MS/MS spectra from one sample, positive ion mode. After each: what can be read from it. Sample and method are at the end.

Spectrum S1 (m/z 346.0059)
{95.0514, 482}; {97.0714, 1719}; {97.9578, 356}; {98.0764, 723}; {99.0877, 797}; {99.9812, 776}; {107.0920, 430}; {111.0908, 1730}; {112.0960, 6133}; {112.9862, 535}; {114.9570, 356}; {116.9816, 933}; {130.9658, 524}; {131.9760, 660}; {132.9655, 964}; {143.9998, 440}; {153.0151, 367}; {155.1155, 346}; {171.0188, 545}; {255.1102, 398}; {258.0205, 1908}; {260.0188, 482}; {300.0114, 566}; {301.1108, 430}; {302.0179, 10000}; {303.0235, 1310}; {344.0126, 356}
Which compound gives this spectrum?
Mass differences fit CO2 to 302.0179. Low-mass fragments fit 111.0908 C6H11N2+. Formula: undetermined. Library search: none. Retention 10.4 min.

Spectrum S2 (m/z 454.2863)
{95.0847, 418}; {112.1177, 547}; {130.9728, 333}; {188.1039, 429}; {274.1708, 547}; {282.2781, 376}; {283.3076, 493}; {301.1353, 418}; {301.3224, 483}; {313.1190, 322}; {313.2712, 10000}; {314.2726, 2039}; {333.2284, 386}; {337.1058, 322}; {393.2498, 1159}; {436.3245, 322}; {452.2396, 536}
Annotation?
Ion formula probably C21H45NO7P+. Retention 9.6 min.
Assigned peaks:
- 95.0847: C7H11+
- 313.2712: C19H37O3+

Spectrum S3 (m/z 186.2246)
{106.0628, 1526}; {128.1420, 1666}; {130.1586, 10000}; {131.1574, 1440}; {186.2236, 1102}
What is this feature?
Formula: undetermined. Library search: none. Retention 10.7 min.

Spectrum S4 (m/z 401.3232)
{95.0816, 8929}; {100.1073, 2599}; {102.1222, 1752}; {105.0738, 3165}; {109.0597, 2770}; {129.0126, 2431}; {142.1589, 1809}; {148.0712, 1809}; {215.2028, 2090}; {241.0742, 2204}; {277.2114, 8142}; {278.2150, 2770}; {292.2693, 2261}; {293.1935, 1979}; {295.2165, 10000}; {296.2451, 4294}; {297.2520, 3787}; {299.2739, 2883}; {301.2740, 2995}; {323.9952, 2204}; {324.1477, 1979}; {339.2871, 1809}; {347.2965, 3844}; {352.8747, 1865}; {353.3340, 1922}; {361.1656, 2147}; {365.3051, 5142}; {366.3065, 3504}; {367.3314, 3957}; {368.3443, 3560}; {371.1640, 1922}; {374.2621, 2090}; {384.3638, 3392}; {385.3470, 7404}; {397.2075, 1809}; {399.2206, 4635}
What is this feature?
Mass differences fit 2 H2O to 365.3051. Low-mass fragments fit 142.1589 C9H20N+. Formula: undetermined. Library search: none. Retention 11.2 min.

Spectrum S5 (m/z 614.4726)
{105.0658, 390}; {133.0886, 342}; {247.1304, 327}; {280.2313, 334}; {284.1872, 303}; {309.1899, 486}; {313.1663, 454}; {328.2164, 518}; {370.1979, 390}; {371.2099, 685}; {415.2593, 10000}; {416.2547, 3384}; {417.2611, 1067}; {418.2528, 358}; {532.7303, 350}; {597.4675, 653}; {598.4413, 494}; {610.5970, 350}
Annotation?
Ion formula probably C38H64NO5+. Some main peaks are unassigned, so the spectrum may be mixed. Retention 10.7 min.

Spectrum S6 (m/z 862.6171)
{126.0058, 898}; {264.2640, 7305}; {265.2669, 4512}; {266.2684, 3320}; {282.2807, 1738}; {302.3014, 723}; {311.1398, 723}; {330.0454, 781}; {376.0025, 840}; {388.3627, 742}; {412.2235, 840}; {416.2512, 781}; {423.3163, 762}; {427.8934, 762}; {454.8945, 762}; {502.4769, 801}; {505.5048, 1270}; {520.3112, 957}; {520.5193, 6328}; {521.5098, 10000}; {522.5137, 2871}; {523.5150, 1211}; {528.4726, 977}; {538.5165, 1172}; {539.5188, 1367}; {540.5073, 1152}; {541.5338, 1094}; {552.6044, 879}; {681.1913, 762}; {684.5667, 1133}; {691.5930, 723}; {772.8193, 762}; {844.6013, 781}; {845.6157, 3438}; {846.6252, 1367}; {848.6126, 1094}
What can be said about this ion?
The ion is C46H88NO13+. Retention 10.3 min.

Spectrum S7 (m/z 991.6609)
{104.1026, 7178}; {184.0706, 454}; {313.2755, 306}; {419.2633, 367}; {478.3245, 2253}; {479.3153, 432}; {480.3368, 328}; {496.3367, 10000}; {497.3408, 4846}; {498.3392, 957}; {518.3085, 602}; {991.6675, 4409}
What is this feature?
The ion is C48H101N2O14P2+. A better scan would help confirm this. Retention 9.9 min.

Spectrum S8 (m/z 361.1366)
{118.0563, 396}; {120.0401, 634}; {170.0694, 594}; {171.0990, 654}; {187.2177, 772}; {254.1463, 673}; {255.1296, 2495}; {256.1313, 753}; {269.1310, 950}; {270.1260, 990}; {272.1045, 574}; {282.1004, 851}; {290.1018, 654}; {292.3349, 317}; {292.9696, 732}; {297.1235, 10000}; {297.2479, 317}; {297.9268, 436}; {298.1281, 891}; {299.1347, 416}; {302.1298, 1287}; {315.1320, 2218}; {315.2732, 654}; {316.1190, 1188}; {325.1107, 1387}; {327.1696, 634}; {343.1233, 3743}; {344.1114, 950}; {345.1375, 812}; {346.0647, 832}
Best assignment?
Ion C18H21N2O6+, likely [M+H]+ of C18H20N2O6; structure open. Retention 11.9 min.
Assigned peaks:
- 290.1018: C15H16NO5+ (C3H5NO lost)
- 297.1235: C17H17N2O3+ (CH2O2 + H2O lost)
- 315.1320: C17H19N2O4+ (CH2O2 lost)
- 344.1114: C18H18NO6+ (NH3 lost)

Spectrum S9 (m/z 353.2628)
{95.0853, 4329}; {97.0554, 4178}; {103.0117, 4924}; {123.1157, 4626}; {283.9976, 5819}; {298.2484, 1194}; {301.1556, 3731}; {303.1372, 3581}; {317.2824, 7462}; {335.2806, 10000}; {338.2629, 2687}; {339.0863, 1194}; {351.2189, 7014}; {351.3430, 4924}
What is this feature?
Low-mass fragments fit 123.1157 C9H15+, 95.0853 C7H11+. Formula: undetermined. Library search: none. Retention 11.1 min.

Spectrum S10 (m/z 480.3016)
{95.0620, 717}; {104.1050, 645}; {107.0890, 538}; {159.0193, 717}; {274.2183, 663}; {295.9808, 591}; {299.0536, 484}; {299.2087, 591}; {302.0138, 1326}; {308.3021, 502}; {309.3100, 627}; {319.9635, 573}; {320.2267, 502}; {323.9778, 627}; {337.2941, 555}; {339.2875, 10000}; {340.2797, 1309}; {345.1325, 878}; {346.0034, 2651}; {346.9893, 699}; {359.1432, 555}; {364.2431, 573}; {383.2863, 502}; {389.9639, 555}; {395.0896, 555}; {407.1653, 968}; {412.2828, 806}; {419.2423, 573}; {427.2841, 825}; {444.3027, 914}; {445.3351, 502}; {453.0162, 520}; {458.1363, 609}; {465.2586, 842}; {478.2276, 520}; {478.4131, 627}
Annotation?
The ion is C23H47NO7P+. Likely class: Glycerophospholipids. A better scan would help confirm this. Retention 9.9 min.
Assigned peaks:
- 159.0193: C6H8O3P+
- 339.2875: C21H39O3+
- 412.2828: C19H43NO6P+ (C4H4O lost)

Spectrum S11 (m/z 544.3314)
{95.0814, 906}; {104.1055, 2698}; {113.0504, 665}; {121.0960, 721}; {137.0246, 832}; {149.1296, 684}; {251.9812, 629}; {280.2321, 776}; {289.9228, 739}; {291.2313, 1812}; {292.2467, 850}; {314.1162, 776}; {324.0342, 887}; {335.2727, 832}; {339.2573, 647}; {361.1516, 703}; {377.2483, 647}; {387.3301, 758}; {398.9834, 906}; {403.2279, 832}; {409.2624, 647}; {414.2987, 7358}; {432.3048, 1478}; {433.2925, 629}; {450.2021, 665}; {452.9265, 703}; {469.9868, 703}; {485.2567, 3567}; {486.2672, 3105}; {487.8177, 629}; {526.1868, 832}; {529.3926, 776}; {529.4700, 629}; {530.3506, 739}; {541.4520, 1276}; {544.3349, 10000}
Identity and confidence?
Tentatively the lipid LPC 18:1 (C26H52NO7P, [M+Na]+). A better scan would help confirm this. Retention 10.2 min.
Assigned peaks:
- 104.1055: C5H14NO+
- 291.2313: C19H31O2+
- 292.2467: C15H34NO4+
- 335.2727: C25H35+
- 544.3349: precursor

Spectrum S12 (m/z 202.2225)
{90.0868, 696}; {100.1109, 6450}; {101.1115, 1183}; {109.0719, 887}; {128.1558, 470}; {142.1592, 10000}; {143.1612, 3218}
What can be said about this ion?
Formula: undetermined. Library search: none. Retention 10.9 min.

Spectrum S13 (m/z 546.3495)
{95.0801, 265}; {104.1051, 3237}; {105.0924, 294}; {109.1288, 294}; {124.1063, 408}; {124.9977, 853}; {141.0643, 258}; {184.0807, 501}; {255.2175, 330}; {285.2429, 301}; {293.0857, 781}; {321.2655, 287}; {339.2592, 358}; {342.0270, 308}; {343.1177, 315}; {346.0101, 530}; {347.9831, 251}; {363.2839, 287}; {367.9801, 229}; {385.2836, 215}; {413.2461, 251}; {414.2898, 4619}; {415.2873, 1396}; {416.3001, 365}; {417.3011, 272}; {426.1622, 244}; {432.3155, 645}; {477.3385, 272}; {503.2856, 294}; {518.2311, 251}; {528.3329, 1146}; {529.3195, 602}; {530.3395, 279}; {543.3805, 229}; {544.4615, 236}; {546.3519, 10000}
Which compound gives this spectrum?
Ion formula probably C28H53NO7P+. A better scan would help confirm this. Retention 9.9 min.

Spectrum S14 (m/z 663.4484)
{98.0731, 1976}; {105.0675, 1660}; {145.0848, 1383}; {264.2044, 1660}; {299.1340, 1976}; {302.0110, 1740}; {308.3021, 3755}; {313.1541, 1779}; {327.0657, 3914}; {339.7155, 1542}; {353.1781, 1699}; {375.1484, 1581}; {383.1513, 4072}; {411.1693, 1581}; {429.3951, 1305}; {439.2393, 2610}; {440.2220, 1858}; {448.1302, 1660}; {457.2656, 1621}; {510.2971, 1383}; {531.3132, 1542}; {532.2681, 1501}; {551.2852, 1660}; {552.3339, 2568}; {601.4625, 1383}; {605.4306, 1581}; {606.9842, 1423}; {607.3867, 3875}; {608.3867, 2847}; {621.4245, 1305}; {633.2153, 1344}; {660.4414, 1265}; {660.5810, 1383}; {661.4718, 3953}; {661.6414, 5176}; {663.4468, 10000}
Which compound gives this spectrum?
Ion formula probably C42H64O4P+. A better scan would help confirm this. Some main peaks are unassigned, so the spectrum may be mixed. Retention 11.5 min.

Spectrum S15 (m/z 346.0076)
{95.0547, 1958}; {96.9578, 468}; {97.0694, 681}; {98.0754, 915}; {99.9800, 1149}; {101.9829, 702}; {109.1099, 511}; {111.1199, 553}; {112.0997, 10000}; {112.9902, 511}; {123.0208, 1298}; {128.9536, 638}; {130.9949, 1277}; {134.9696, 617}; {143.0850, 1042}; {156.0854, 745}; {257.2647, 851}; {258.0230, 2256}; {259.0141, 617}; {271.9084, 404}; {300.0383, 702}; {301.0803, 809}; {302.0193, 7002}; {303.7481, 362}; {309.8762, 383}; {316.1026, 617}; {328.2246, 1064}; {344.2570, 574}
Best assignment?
Mass differences fit CO2 to 302.0193. Low-mass fragments fit 143.0850 C11H11+. Formula: undetermined. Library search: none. Retention 10.9 min.

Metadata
Sample origin: Homo sapiens
Mass spectrometer: micrOTOF-Q II
Study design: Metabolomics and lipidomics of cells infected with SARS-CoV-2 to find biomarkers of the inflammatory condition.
Method: HPLC-MS, micrOTOF-Q II
Title: Study on the metabolomics and lipidomics approach of cells infected by SARS-CoV-2 virus (Brazil)
Repository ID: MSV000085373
